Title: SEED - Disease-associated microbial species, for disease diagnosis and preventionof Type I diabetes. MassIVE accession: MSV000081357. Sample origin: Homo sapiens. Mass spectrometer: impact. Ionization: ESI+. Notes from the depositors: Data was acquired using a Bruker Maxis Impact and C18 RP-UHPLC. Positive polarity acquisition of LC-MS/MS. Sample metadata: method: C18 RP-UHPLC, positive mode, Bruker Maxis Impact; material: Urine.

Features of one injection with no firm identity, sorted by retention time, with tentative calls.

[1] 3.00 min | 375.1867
84.0797 : 36 = C5H10N+
86.0948 : 9 = C5H12N+
130.0855 : 17 = C6H12NO2+
149.0587 : 17 = C9H9O2+
156.0793 : 30 = C11H10N+
158.0956 : 16 = C11H12N+
168.0790 : 25 = C12H10N+
182.0938 : 9
186.0898 : 34 = C12H12NO+
196.1427 : 11
197.1261 : 16 = C10H17N2O2+
210.0902 : 16 = C14H12NO+
210.1263 : 16 = C15H16N+
216.0871 : 11 = C9H14NO5+
222.1249 : 21
223.1297 : 8
224.1408 : 48 = C16H18N+
231.0525 : 10
234.1261 : 11 = C17H16N+
236.1410 : 9 = C17H18N+
240.1362 : 20 = C16H18NO+
252.1368 : 57 = C17H18NO+
253.1419 : 11
266.1518 : 13 = C18H20NO+
270.1461 : 24 = C17H20NO2+
273.1562 : 9
285.1572 : 40 = C17H21N2O2+
294.1456 : 17
297.1573 : 22 = C18H21N2O2+
312.1569 : 50 = C19H22NO3+
313.1591 : 10
315.1674 : 100 = C18H23N2O3+
316.1705 : 19
339.1663 : 18 = C20H23N2O3+
357.1774 : 10 = C20H25N2O4+
375.1873 : 31 = precursor
Which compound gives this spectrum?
C20H27N2O5+; most likely C20H26N2O5 as [M+H]+. No structure assigned.

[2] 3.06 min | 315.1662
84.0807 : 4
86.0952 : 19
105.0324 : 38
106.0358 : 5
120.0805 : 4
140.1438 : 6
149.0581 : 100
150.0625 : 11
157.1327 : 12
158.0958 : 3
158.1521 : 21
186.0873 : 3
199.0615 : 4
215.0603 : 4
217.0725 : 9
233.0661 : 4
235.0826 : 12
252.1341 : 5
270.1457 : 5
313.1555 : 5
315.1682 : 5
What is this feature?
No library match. No formula scored well. By mass alone: 140.1438 C9H18N+, 86.0952 C5H12N+.

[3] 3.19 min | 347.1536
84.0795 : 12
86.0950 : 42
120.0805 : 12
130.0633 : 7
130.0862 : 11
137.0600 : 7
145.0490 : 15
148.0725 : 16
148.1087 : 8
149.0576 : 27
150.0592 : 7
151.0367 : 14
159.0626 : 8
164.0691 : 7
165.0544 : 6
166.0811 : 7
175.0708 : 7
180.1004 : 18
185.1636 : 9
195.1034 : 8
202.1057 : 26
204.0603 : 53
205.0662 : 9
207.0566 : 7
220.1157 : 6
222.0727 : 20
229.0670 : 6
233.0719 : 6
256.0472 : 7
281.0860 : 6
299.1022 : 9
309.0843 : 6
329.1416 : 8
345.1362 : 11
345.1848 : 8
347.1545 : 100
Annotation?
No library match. No formula scored well. Neutral losses: H2O to 329.1416. By mass alone: 86.0950 C5H12N+, 84.0795 C5H10N+.

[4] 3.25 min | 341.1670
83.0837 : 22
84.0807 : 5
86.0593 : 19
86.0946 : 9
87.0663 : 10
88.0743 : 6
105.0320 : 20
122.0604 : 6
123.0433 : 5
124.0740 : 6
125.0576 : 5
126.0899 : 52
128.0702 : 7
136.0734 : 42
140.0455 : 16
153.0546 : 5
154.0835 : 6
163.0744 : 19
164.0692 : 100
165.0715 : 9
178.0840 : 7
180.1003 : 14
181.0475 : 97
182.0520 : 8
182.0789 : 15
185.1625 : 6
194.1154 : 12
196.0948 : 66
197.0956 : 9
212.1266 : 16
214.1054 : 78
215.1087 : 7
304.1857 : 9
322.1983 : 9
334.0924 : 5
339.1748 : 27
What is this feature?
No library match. No formula scored well. Neutral losses: C5H7NO3 to 212.1266. By mass alone: 88.0743 C4H10NO+, 86.0946 C5H12N+, 86.0593 C4H8NO+, 84.0807 C5H10N+, 83.0837 C6H11+.

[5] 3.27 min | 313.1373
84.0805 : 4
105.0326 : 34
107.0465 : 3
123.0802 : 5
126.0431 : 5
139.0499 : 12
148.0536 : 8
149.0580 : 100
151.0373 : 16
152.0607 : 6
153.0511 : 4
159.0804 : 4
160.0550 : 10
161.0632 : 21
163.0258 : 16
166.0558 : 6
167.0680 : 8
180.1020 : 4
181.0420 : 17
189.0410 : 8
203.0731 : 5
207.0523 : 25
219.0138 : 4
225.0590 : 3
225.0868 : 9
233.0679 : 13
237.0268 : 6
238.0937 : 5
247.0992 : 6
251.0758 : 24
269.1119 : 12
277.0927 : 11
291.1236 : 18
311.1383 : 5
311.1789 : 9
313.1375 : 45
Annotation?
Likely calcium adduct ion: CaC14H27NO2S+.

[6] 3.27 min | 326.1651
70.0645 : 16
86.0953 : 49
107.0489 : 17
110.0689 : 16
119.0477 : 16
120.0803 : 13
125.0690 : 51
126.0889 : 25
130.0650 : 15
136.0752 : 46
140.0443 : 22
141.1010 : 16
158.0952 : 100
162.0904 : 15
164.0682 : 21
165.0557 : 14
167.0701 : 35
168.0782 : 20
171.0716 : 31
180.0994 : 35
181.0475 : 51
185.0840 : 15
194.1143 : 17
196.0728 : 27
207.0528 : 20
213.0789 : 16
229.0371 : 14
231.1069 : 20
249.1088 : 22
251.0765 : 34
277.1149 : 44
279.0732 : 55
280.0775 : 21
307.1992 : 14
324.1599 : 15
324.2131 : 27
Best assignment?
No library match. No formula scored well. By mass alone: 86.0953 C5H12N+, 70.0645 C4H8N+.

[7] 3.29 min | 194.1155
79.0538 : 7 = C6H7+
81.0692 : 10 = C6H9+
91.0532 : 9 = C7H7+
93.0681 : 13 = C7H9+
94.0634 : 16 = C6H8N+
95.0837 : 31 = C7H11+
96.0413 : 12
96.0792 : 16 = C6H10N+
97.0507 : 6
98.0585 : 14 = C5H8NO+
105.0673 : 20
107.0467 : 8
107.0834 : 11 = C8H11+
108.0807 : 21 = C7H10N+
110.0584 : 28 = C6H8NO+
111.0681 : 16
116.0594 : 7
118.0625 : 6
120.0800 : 11 = C8H10N+
121.0990 : 13 = C9H13+
122.0587 : 10 = C7H8NO+
123.1006 : 12
124.0742 : 11 = C7H10NO+
124.1110 : 22 = C8H14N+
130.0637 : 34 = C9H8N+
136.0756 : 17 = C8H10NO+
136.1098 : 8 = C9H14N+
137.0459 : 7
137.0829 : 20
138.0905 : 7 = C8H12NO+
138.1262 : 100 = C9H16N+
148.0728 : 19
148.1091 : 10
152.1051 : 8 = C9H14NO+
166.1212 : 38 = C10H16NO+
194.1150 : 15 = precursor
Which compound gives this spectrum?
Ion formula probably C11H16NO2+.

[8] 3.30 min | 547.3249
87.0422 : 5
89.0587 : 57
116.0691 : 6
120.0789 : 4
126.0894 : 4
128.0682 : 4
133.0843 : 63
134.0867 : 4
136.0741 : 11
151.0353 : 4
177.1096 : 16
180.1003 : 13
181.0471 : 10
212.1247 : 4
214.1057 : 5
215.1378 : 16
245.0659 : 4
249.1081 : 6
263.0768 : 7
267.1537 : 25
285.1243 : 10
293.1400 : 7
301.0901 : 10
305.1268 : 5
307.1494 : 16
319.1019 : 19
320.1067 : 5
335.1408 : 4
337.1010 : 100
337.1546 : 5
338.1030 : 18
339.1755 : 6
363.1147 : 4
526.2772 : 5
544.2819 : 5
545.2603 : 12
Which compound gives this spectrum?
The ion is C24H51O13+.

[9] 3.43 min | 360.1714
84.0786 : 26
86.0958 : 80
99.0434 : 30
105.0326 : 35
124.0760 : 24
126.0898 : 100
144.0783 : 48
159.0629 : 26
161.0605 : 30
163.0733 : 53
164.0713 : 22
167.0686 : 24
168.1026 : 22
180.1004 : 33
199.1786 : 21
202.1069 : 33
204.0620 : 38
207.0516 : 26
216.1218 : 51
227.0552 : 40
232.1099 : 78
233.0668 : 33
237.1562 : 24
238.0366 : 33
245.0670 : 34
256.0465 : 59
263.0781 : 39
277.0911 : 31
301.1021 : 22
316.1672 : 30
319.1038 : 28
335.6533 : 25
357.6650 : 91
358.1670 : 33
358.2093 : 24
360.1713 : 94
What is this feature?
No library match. No formula scored well. By mass alone: 86.0958 C5H12N+, 84.0786 C5H10N+.

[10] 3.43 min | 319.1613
83.0849 : 5 = C6H11+
89.0589 : 5
108.0802 : 5 = C7H10N+
124.0743 : 6 = C7H10NO+
126.0900 : 13 = C7H12NO+
132.0793 : 5 = C9H10N+
136.0739 : 11 = C8H10NO+
138.0904 : 5 = C8H12NO+
150.0895 : 14 = C9H12NO+
164.0697 : 7 = C9H10NO2+
167.0688 : 19 = C9H11O3+
178.0842 : 15 = C10H12NO2+
180.0996 : 9 = C10H14NO2+
190.0366 : 6
196.0949 : 100 = C10H14NO3+
197.0975 : 6
202.1209 : 8 = C13H16NO+
213.0995 : 5
227.1148 : 6
228.1230 : 8 = C11H18NO4+
231.1108 : 16 = C13H15N2O2+
240.0810 : 15
241.1319 : 6 = C15H17N2O+
245.0309 : 5
246.1335 : 58
247.1401 : 24
255.1461 : 6
256.1299 : 8 = C16H18NO2+
257.1617 : 48
258.1639 : 7
273.1575 : 5 = C16H21N2O2+
276.1562 : 9 = C16H22NO3+
283.1414 : 12 = C17H19N2O2+
301.1510 : 28 = C17H21N2O3+
302.1480 : 6
319.1619 : 10 = precursor
Annotation?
C17H23N2O4+; most likely C17H22N2O4 as [M+H]+. No structure assigned.

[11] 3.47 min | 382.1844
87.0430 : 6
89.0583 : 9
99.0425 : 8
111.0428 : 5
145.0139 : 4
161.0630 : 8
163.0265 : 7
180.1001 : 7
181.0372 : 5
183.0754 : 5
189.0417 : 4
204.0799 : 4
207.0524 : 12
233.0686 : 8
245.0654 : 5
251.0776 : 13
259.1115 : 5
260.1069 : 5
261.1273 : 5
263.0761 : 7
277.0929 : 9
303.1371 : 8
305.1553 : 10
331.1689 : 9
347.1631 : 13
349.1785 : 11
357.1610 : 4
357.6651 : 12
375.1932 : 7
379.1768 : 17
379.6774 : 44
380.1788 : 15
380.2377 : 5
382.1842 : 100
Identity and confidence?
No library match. No formula scored well. By mass alone: 89.0583 C4H9O2+, 87.0430 C4H7O2+.

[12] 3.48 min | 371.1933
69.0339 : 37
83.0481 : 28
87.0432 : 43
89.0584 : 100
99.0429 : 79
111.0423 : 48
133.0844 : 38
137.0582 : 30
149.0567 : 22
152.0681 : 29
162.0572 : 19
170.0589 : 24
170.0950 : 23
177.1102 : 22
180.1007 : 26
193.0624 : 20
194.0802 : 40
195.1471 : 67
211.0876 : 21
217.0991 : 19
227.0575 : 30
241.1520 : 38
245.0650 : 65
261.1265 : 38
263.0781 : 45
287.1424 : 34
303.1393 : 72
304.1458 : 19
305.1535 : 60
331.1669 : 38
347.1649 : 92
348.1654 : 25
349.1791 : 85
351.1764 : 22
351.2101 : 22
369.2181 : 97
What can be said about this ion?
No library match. No formula scored well. By mass alone: 89.0584 C4H9O2+, 87.0432 C4H7O2+.

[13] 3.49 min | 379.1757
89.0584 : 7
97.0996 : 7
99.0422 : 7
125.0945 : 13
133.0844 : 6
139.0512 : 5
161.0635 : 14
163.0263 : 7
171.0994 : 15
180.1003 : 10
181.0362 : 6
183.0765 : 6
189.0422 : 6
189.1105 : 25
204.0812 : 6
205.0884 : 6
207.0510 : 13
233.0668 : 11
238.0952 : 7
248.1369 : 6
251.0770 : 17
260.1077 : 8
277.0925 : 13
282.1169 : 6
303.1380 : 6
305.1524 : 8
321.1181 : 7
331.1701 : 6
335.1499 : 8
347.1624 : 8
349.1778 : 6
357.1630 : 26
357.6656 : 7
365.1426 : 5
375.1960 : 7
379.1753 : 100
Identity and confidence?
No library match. No formula scored well. By mass alone: 97.0996 C7H13+, 89.0584 C4H9O2+.

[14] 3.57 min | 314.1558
83.0846 : 34 = C6H11+
101.0222 : 4 = C4H5O3+
105.0322 : 9 = C7H5O+
126.0898 : 100 = C7H12NO+
127.0930 : 5
149.0580 : 24 = C9H9O2+
180.0998 : 4
194.1151 : 8 = C11H16NO2+
196.1305 : 17 = C11H18NO2+
208.1307 : 14 = C12H18NO2+
224.1267 : 4
236.1259 : 22 = C13H18NO3+
250.1416 : 6 = C14H20NO3+
278.1367 : 4
296.1445 : 4
Annotation?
Ion formula probably C15H24NO6+.

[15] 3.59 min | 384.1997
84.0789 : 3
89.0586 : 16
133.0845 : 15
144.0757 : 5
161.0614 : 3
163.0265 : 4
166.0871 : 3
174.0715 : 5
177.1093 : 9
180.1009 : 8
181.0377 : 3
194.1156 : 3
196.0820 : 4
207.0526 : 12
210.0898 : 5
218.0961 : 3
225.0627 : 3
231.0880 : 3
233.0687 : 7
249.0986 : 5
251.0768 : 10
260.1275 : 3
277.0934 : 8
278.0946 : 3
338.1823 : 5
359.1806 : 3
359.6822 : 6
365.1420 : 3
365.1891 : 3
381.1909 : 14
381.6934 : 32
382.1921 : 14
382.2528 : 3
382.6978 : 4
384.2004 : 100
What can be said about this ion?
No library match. No formula scored well. By mass alone: 89.0586 C4H9O2+, 84.0789 C5H10N+.

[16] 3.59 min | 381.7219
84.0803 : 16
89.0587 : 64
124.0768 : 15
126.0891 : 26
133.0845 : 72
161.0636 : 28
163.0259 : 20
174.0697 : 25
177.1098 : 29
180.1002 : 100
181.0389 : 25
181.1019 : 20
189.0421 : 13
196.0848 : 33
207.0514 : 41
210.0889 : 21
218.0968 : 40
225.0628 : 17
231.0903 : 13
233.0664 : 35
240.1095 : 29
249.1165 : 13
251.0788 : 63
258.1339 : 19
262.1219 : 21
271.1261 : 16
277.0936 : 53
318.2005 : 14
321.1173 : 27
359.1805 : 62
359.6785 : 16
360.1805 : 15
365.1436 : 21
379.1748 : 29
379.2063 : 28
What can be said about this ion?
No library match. No formula scored well. By mass alone: 124.0768 C7H10NO+, 89.0587 C4H9O2+, 84.0803 C5H10N+.
